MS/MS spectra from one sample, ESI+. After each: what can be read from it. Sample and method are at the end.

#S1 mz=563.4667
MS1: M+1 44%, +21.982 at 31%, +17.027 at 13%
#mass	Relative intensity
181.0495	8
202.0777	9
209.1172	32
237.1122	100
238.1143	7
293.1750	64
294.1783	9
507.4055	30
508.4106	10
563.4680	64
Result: Likely formula C35H62O5 ([M+H]+, ion C35H63O5+). (p = 0.73). Eluted at 32.9 min. Collision energy 25.
Annotated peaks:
  181.0495 = C9H9O4+
  209.1172 = C12H17O3+
  237.1122 = C13H17O4+
  293.1750 = C17H25O4+
  507.4055 = C31H55O5+
  563.4680 = precursor

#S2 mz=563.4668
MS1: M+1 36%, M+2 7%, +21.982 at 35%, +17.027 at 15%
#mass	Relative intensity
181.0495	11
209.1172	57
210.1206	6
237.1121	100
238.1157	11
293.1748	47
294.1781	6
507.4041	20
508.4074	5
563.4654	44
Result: Best ion formula, uncertain: C35H63O5+. (p = 0.52). Eluted at 33.1 min. Collision energy 25.
Annotated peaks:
  181.0495 = C9H9O4+
  209.1172 = C12H17O3+
  237.1121 = C13H17O4+
  293.1748 = C17H25O4+
  507.4041 = C31H55O5+
  563.4654 = precursor

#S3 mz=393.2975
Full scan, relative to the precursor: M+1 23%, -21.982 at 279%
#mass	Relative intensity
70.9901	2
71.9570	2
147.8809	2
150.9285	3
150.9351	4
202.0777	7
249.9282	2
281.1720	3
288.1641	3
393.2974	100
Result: Composition C22H42NaO4+; not identified further. Another ion of the same compound would help confirm this. Eluted at 33.1 min. Collision energy 25.

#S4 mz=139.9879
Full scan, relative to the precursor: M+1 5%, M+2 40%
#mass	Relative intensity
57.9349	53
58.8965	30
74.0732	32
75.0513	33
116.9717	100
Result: Likely inorganic or metal-containing ion. (p = 0.65). Eluted at 33.3 min. Collision energy 25.

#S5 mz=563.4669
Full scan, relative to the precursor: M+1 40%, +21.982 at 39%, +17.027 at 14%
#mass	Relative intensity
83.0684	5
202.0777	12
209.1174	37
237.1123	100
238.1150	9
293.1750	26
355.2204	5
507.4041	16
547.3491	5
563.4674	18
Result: Best ion formula, uncertain: C35H63O5+. (p = 0.52). Eluted at 33.5 min. Collision energy 25.
Annotated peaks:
  209.1174 = C12H17O3+
  237.1123 = C13H17O4+
  293.1750 = C17H25O4+
  507.4041 = C31H55O5+
  563.4674 = precursor

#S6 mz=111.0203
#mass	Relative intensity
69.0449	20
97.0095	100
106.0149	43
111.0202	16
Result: Best ion formula, uncertain: C2H8O3P+. This scan alone may not settle the call. Some main peaks are unassigned, so the spectrum may be mixed. Eluted at 34.1 min. Collision energy 25.

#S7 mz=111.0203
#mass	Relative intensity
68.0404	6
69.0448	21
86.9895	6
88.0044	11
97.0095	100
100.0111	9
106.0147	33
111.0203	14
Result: Best ion formula, uncertain: C2H8O3P+. This scan alone may not settle the call. Some main peaks are unassigned, so the spectrum may be mixed. Eluted at 34.4 min. Collision energy 25.

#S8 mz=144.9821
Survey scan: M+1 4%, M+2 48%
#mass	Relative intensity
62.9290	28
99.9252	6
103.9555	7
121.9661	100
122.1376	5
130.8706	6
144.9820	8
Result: Likely inorganic or metal-containing ion. (p = 0.80). Eluted at 34.4 min. Collision energy 25.

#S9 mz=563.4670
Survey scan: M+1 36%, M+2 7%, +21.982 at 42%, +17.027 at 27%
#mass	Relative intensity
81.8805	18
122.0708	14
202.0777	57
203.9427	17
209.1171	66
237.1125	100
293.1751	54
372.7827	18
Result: Best ion formula, uncertain: C35H63O5+. (p = 0.52). Eluted at 34.5 min. Collision energy 25.
Annotated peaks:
  209.1171 = C12H17O3+
  237.1125 = C13H17O4+
  293.1751 = C17H25O4+

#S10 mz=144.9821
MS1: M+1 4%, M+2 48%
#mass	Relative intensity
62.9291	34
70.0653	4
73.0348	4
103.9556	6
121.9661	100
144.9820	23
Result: Likely inorganic or metal-containing ion. (p = 0.80). Eluted at 34.6 min. Collision energy 25.

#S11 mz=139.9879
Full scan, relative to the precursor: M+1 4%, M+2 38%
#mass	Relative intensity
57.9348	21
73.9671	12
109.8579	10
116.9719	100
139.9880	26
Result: Likely inorganic or metal-containing ion. (p = 0.65). Eluted at 34.6 min. Collision energy 25.

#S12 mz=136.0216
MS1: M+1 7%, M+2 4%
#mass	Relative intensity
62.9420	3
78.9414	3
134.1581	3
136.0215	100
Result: Best ion formula, uncertain: C7H6NS+. Eluted at 34.7 min. Collision energy 25.

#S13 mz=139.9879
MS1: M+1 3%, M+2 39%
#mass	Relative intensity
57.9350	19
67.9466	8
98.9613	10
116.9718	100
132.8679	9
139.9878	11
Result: Likely inorganic or metal-containing ion. (p = 0.80). Eluted at 34.7 min. Collision energy 25.

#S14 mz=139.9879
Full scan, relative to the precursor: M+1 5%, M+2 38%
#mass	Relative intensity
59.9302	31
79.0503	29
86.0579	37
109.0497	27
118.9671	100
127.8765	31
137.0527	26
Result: Likely inorganic or metal-containing ion. This scan alone may not settle the call. (p = 0.78). Eluted at 34.7 min. Collision energy 25.

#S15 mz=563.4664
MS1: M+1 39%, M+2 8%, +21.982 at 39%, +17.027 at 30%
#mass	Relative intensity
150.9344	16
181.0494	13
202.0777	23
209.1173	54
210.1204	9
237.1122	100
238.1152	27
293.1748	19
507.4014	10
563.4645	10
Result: Best ion formula, uncertain: C35H63O5+. (p = 0.52). Eluted at 34.8 min. Collision energy 25.
Annotated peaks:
  181.0494 = C9H9O4+
  209.1173 = C12H17O3+
  237.1122 = C13H17O4+
  293.1748 = C17H25O4+
  563.4645 = precursor

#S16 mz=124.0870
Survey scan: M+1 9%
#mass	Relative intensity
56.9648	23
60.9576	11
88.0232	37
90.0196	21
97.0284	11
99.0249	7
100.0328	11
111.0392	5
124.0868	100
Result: Best ion formula, uncertain: C6H10N3+. This scan alone may not settle the call. Some main peaks are unassigned, so the spectrum may be mixed. Eluted at 34.9 min. Collision energy 25.

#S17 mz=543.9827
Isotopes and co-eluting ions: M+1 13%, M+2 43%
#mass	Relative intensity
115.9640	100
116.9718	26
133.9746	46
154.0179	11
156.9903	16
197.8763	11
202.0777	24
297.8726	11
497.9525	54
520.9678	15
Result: Likely inorganic or metal-containing ion. (p = 0.80). Eluted at 34.9 min. Collision energy 25.

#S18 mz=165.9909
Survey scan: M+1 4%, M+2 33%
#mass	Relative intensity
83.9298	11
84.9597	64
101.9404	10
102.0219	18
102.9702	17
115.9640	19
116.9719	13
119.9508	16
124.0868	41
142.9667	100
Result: Likely inorganic or metal-containing ion. (p = 0.80). Eluted at 35.0 min. Collision energy 25.

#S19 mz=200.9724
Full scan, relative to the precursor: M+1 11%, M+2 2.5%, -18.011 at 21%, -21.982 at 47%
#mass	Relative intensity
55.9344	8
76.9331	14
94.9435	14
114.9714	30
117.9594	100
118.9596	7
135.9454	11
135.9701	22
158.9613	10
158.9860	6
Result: Likely inorganic or metal-containing ion. (p = 0.80). Eluted at 35.1 min. Collision energy 25.

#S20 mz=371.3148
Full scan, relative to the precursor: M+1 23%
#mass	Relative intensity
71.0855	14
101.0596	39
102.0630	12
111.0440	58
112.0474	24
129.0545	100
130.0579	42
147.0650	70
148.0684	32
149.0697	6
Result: [M+H]+ of C22H42O4; probably Di(2-ethylhexyl) adipate, CCCCC(CC)COC(=O)CCCCC(=O)OCC(CC)CCCC or a near isomer. Likely class: Fatty Acyls. (p = 0.87). Eluted at 35.1 min. Collision energy 25.
Chance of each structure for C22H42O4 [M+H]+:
  Di(2-ethylhexyl) adipate, CCCCC(CC)COC(=O)CCCCC(=O)OCC(CC)CCCC: 44%
  other: 56%
Annotated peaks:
  71.0855 = C5H11+
  101.0596 = C5H9O2+
  111.0440 = C6H7O2+
  129.0545 = C6H9O3+
  147.0650 = C6H11O4+

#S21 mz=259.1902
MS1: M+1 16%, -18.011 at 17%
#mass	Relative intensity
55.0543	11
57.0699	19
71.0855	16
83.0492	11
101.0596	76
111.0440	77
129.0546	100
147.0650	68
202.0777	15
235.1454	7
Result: [M+H]+ of C14H26O4; probably Mono(2-ethylhexyl) adipate, CCCCC(CC)COC(=O)CCCCC(=O)O or a near isomer. Likely class: Fatty Acyls. (p = 0.83). Eluted at 35.1 min. Collision energy 25.
Chance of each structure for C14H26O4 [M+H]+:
  Mono(2-ethylhexyl) adipate, CCCCC(CC)COC(=O)CCCCC(=O)O: 20%
  Diisobutyl adipate, CC(C)COC(=O)CCCCC(=O)OCC(C)C: 4%
  other: 76%
Annotated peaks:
  55.0543 = C4H7+
  57.0699 = C4H9+
  71.0855 = C5H11+
  83.0492 = C5H7O+
  101.0596 = C5H9O2+
  111.0440 = C6H7O2+
  129.0546 = C6H9O3+
  147.0650 = C6H11O4+

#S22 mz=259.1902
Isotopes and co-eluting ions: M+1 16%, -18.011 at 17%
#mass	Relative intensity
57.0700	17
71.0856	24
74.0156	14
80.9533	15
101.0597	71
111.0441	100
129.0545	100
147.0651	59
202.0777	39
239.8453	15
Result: [M+H]+ of C14H26O4; probably Mono(2-ethylhexyl) adipate, CCCCC(CC)COC(=O)CCCCC(=O)O or a near isomer. (p = 0.79). Eluted at 35.1 min. Collision energy 25.
Chance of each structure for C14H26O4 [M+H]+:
  Mono(2-ethylhexyl) adipate, CCCCC(CC)COC(=O)CCCCC(=O)O: 19%
  Diisobutyl adipate, CC(C)COC(=O)CCCCC(=O)OCC(C)C: 4%
  other: 77%
Annotated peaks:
  57.0700 = C4H9+
  71.0856 = C5H11+
  101.0597 = C5H9O2+
  111.0441 = C6H7O2+
  129.0545 = C6H9O3+
  147.0651 = C6H11O4+

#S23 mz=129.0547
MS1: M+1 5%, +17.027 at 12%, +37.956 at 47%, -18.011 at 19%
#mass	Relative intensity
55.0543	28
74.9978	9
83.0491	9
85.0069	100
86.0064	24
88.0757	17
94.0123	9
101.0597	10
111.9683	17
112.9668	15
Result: Composition C6H9O3+; not identified further. This scan alone may not settle the call. Some main peaks are unassigned, so the spectrum may be mixed. Eluted at 35.2 min. Collision energy 25.

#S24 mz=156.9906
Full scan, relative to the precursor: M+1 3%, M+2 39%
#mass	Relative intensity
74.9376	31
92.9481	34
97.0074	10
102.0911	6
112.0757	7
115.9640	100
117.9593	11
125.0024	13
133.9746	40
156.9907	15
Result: Likely inorganic or metal-containing ion. (p = 0.80). Eluted at 35.2 min. Collision energy 25.

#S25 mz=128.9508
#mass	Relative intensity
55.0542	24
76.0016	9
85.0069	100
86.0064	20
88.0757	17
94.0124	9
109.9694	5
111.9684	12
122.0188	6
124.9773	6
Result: Formula: undetermined. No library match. The spectrum may be mixed. Eluted at 35.2 min. Collision energy 25.

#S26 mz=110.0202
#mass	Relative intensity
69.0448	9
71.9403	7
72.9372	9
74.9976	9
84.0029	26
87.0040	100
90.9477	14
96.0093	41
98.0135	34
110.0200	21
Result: Reads as magnesium adduct ion (MgC2H4N3O+). This scan alone may not settle the call. (p = 0.90) The spectrum may be mixed. Eluted at 35.2 min. Collision energy 25.

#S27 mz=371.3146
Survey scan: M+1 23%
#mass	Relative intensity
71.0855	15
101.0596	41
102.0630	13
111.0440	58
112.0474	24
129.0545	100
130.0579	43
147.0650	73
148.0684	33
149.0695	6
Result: [M+H]+ of C22H42O4; probably Di(2-ethylhexyl) adipate, CCCCC(CC)COC(=O)CCCCC(=O)OCC(CC)CCCC or a near isomer. (p = 0.87). Eluted at 35.2 min. Collision energy 25.
Chance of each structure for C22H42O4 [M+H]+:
  Di(2-ethylhexyl) adipate, CCCCC(CC)COC(=O)CCCCC(=O)OCC(CC)CCCC: 44%
  other: 56%
Annotated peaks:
  71.0855 = C5H11+
  101.0596 = C5H9O2+
  111.0440 = C6H7O2+
  129.0545 = C6H9O3+
  147.0650 = C6H11O4+

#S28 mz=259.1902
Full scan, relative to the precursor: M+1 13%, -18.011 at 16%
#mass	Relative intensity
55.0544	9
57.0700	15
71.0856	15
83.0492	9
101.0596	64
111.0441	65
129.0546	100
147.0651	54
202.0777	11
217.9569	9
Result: [M+H]+ of C14H26O4; probably Mono(2-ethylhexyl) adipate, CCCCC(CC)COC(=O)CCCCC(=O)O or a near isomer. Likely class: Fatty Acyls. (p = 0.83). Eluted at 35.2 min. Collision energy 25.
Chance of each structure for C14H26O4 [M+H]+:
  Mono(2-ethylhexyl) adipate, CCCCC(CC)COC(=O)CCCCC(=O)O: 20%
  Diisobutyl adipate, CC(C)COC(=O)CCCCC(=O)OCC(C)C: 4%
  other: 76%
Annotated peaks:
  55.0544 = C4H7+
  57.0700 = C4H9+
  71.0856 = C5H11+
  83.0492 = C5H7O+
  101.0596 = C5H9O2+
  111.0441 = C6H7O2+
  129.0546 = C6H9O3+
  147.0651 = C6H11O4+

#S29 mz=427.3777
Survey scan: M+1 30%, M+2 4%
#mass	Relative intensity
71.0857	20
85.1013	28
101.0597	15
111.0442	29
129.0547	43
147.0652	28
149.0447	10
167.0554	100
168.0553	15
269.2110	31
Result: Likely formula C26H50O4 ([M+H]+, ion C26H51O4+). Likely class: Fatty Acyls. (p = 0.98). Eluted at 35.2 min. Collision energy 25.
Chance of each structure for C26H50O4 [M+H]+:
  bis(8-methylnonyl) hexanedioate, CC(C)CCCCCCCOC(=O)CCCCC(=O)OCCCCCCCC(C)C: 13%
  didecyl hexanedioate, CCCCCCCCCCOC(=O)CCCCC(=O)OCCCCCCCCCC: 5%
  CC(C)CCCC(C)CCOC(=O)CCCCC(=O)OCCC(C)CCCC(C)C (in silico): 4%
  bis(5-methyl-2-propan-2-ylhexyl) hexanedioate, CC(C)CCC(COC(=O)CCCCC(=O)OCC(CCC(C)C)C(C)C)C(C)C: 4%
  bis(2-ethyloctyl) hexanedioate, CCCCCCC(CC)COC(=O)CCCCC(=O)OCC(CC)CCCCCC: 4%
  other: 70%
Annotated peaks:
  71.0857 = C5H11+
  85.1013 = C6H13+
  101.0597 = C5H9O2+
  111.0442 = C6H7O2+
  129.0547 = C6H9O3+
  147.0652 = C6H11O4+
  269.2110 = C16H29O3+

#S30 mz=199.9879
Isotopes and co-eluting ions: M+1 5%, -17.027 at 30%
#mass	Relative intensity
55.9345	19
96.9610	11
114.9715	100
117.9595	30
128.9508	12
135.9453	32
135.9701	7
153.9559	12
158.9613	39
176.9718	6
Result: Likely inorganic or metal-containing ion. (p = 0.80). Eluted at 35.3 min. Collision energy 25.

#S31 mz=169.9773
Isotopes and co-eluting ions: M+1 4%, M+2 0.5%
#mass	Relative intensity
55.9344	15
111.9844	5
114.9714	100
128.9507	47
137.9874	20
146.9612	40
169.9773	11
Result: Likely inorganic or metal-containing ion. (p = 0.80). Eluted at 35.3 min. Collision energy 25.

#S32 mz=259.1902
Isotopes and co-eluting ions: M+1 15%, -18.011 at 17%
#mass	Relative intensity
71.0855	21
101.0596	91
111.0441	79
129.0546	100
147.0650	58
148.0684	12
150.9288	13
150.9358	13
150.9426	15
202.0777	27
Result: [M+H]+ of C14H26O4; probably Mono(2-ethylhexyl) adipate, CCCCC(CC)COC(=O)CCCCC(=O)O or a near isomer. Likely class: Fatty Acyls. (p = 0.79). Eluted at 35.3 min. Collision energy 25.
Chance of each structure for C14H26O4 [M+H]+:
  Mono(2-ethylhexyl) adipate, CCCCC(CC)COC(=O)CCCCC(=O)O: 19%
  Diisobutyl adipate, CC(C)COC(=O)CCCCC(=O)OCC(C)C: 4%
  other: 77%
Annotated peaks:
  71.0855 = C5H11+
  101.0596 = C5H9O2+
  111.0441 = C6H7O2+
  129.0546 = C6H9O3+
  147.0650 = C6H11O4+

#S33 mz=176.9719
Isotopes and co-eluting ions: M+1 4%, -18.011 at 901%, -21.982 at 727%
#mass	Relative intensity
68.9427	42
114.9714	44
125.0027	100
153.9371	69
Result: Likely inorganic or metal-containing ion. (p = 0.65). Eluted at 35.3 min. Collision energy 25.

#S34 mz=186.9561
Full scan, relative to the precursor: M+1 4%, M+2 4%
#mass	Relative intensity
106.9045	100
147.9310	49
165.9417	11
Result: Likely inorganic or metal-containing ion. (p = 0.80). Eluted at 35.3 min. Collision energy 25.

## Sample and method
Species: Homo sapiens
Mass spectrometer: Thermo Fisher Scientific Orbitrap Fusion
Study design: The study asks whether maternal vitamin D status relates to neuroactive metabolites in breast milk and in the stool of breastfed infants. Three mother-infant dyads with sufficient and three with deficient maternal serum vitamin D were compared by untargeted LC-MS/MS of milk and stool.
Material: breast milk
Clinical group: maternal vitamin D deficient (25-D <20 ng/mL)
Extract: methanol
Run details: sample source: Maternal Breast Milk MS Ionization; chromatography: Reversed phase; Phenomenex Luna C18 (100 mm x 1 mm, 3-micron, 100 angstrom Pore)
Dataset: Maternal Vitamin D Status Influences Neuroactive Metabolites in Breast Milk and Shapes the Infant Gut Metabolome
